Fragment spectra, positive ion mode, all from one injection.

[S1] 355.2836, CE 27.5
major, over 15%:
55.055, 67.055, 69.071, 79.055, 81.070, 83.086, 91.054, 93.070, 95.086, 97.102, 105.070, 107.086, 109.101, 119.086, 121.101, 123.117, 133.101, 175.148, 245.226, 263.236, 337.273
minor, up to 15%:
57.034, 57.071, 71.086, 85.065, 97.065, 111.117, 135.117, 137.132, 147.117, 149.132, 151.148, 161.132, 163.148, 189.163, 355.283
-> Mass differences fit H2O to 337.273. Ion C21H39O4+, likely [M+H]+ of C21H38O4; structure open.

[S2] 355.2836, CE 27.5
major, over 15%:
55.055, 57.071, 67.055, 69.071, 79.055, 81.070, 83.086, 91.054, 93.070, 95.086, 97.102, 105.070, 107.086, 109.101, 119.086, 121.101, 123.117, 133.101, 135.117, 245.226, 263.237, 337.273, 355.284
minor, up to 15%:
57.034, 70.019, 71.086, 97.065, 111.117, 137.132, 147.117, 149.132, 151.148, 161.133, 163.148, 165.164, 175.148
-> Mass differences fit H2O to 337.273. Ion C21H39O4+, likely [M+H]+ of C21H38O4; structure open.

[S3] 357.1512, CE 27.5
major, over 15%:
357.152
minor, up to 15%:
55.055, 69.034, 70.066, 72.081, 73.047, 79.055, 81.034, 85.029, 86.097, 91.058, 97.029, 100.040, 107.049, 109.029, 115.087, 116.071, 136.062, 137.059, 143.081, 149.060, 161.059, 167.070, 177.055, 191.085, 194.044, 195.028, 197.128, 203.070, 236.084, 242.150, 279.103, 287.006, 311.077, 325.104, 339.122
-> Small ions: 136.062 C5H6N5+, 116.071 C5H10NO2+, 115.087 C5H11N2O+. No confident formula. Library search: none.

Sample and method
Source given for the study: Catalpa ovata
Mass spectrometer: Q Exactive
Study: Reference metabolome of Catalpa ovata, several tissues, redundant spectra removed
